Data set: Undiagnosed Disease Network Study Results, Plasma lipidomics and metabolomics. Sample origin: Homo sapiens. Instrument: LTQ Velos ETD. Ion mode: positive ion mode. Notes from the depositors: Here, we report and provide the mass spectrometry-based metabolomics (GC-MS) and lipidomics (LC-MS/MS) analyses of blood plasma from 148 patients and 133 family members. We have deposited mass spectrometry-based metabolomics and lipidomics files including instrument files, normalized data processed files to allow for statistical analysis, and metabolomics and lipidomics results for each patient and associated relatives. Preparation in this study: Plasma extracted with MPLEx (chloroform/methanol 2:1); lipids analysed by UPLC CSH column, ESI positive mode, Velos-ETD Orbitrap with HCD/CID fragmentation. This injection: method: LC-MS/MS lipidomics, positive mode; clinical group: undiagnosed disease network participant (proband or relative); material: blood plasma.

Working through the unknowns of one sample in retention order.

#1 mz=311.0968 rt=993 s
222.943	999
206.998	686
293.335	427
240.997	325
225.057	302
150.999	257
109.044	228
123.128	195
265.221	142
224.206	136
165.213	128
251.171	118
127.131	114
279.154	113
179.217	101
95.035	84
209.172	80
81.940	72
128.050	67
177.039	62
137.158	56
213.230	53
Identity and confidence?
Reads as siloxane background ion. A better scan would help confirm this.

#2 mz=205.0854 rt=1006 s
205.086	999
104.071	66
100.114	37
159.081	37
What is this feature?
Best ion formula, uncertain: C12H13O3+.

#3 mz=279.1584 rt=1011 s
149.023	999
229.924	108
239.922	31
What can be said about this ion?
C16H23O4+; most likely C16H22O4 as [M+H]+. No structure assigned. Class: Benzene and substituted derivatives.
Fragment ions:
- m/z 149.023 C8H5O3+
Possible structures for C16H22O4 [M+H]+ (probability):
- Dibutyl phthalate, CCCCOC(=O)c1ccccc1C(=O)OCCCC, p=30%
- Diisobutyl phthalate, CC(C)COC(=O)c1ccccc1C(=O)OCC(C)C, p=8%
- MEHP, CCCCC(CC)COC(=O)c1ccccc1C(=O)O, p=5%
- Octyl hydrogen phthalate, CCCCCCCCOC(=O)c1ccccc1C(=O)O, p=5%
- something else, p=52%

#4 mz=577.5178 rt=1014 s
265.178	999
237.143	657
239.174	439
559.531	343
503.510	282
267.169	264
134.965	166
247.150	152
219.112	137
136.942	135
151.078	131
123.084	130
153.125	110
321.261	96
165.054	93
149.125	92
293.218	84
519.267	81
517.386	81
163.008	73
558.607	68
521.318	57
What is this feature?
The ion is C37H69O4+. A better scan would help confirm this. Much of the strong signal is not assigned to this ion.

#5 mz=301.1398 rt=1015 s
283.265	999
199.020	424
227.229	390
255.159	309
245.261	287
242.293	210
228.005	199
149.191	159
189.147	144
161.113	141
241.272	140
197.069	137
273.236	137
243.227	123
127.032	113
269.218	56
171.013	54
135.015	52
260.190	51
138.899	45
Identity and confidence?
The ion is C16H22NaO4+. Another ion of the same compound would help confirm this. Much of the strong signal is not assigned to this ion.

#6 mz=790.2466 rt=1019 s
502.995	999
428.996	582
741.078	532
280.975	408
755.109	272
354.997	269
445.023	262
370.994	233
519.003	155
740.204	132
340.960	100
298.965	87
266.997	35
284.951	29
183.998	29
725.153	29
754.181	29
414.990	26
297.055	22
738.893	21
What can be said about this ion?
Reads as siloxane background ion. A better scan would help confirm this.

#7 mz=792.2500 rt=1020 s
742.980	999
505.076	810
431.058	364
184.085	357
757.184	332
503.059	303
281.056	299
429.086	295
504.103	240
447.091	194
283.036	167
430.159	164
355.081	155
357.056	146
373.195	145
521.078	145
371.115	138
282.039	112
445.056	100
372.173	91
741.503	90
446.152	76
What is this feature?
Reads as siloxane background ion. A better scan would help confirm this.

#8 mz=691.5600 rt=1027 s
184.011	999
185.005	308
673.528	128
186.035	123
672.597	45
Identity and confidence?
Reads as inorganic or metal-containing ion. A better scan would help confirm this.

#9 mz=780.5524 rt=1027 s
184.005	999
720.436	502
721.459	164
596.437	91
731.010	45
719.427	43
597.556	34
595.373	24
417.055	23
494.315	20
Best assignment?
Best ion formula, uncertain: C44H79NO8P+.

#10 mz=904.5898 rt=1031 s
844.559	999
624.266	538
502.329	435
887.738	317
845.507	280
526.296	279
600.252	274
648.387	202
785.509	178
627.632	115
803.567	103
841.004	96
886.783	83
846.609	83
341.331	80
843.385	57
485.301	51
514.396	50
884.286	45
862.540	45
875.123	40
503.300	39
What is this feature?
Best ion formula, uncertain: C47H87NO13P+. A better scan would help confirm this. Much of the strong signal is not assigned to this ion.

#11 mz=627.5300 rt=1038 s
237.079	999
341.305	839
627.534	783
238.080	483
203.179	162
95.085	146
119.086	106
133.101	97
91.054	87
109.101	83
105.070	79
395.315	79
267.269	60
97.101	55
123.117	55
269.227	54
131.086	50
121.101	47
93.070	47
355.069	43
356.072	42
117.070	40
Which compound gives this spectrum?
Best ion formula, uncertain: C41H71O4+.

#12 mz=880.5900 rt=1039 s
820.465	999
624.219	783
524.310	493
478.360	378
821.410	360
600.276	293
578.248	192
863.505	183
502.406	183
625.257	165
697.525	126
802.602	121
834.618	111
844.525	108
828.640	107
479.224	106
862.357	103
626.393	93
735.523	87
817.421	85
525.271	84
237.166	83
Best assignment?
Best ion formula, uncertain: C45H87NO13P+. A better scan would help confirm this. Much of the strong signal is not assigned to this ion.

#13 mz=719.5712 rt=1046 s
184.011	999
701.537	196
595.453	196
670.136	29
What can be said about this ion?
Best ion formula, uncertain: C39H80N2O7P+. A better scan would help confirm this.

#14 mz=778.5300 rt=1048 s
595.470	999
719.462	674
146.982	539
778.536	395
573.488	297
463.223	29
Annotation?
Best ion formula, uncertain: C42H78NNaO8P+. Class: Glycerophospholipids.
Fragment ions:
- m/z 146.982 C2H5NaO4P+
- m/z 573.488 C37H65O4+
- m/z 719.462 C39H69NaO8P+ (C3H9N lost)
- m/z 778.536 C42H78NNaO8P+ precursor

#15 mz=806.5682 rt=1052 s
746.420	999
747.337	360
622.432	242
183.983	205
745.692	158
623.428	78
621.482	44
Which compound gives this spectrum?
Best ion formula, uncertain: C46H81NO8P+. A better scan would help confirm this. Much of the strong signal is not assigned to this ion.

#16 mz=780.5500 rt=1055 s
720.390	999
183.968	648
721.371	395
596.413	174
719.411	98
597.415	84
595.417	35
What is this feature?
Best ion formula, uncertain: C44H79NO8P+. Much of the strong signal is not assigned to this ion.

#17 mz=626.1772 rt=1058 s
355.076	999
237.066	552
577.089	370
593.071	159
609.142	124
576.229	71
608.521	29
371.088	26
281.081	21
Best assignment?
Reads as siloxane background ion. A better scan would help confirm this.

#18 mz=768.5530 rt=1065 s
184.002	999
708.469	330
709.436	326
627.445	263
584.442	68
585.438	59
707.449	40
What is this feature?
Best ion formula, uncertain: C43H79NO8P+.
Fragment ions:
- m/z 584.442 C33H63NO5P+

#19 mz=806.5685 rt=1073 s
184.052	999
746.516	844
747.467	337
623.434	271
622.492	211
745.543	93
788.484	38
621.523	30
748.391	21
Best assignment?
Best ion formula, uncertain: C46H81NO8P+. A better scan would help confirm this.

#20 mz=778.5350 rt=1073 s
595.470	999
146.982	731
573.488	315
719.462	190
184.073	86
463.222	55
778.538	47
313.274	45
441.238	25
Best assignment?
Best ion formula, uncertain: C42H78NNaO8P+.
Fragment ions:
- m/z 146.982 C2H5NaO4P+
- m/z 313.274 C19H37O3+
- m/z 463.222 C23H37NaO6P+
- m/z 573.488 C37H65O4+
- m/z 719.462 C39H69NaO8P+ (C3H9N lost)
- m/z 778.538 C42H78NNaO8P+ precursor

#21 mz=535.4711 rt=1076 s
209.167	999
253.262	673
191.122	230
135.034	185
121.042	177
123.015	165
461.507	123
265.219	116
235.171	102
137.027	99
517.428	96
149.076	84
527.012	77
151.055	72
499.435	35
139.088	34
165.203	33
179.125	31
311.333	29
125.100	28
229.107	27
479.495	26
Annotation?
The ion is C34H63O4+. A better scan would help confirm this. Much of the strong signal is not assigned to this ion.

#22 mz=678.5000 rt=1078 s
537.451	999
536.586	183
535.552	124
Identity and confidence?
Best ion formula, uncertain: C44H69ClNO2+. A better scan would help confirm this.
